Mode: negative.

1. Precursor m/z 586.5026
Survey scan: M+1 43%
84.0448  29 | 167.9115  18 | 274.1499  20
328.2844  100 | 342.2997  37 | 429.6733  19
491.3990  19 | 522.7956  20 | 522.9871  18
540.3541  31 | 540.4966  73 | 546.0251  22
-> Composition C34H68NO6-; not identified further. Class: Sphingolipids. A better scan would help confirm this. Retention 6.3 min. Energy setting: 35.
Peaks: m/z 540.4966 C33H66NO4- loss of CH2O2 | m/z 342.2997 C20H40NO3- | m/z 328.2844 C19H38NO3- | m/z 84.0448 C4H6NO-

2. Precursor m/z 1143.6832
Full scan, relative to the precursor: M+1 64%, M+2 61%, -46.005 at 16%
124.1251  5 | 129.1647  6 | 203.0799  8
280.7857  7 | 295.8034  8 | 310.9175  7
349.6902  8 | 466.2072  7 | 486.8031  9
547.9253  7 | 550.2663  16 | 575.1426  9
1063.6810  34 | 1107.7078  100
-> Mass differences fit HCl to 1107.7078. No formula scored well. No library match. Retention 6.3 min. Energy setting: 35.

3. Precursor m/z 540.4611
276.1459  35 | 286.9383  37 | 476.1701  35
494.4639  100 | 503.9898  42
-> Tentative composition C32H62NO5-. A better scan would help confirm this. Much of the strong signal is not assigned to this ion. Retention 6.3 min. Energy setting: 35.

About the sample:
Source: Homo sapiens
Instrument: Obitrap ID-X Tribrid
Material: tibial bone
Decomposition stage: Skeletonised
Time: 219 days post-mortem
Clinical group: deceased body donor
Method: HILIC, negative ESI, metabolomics
Data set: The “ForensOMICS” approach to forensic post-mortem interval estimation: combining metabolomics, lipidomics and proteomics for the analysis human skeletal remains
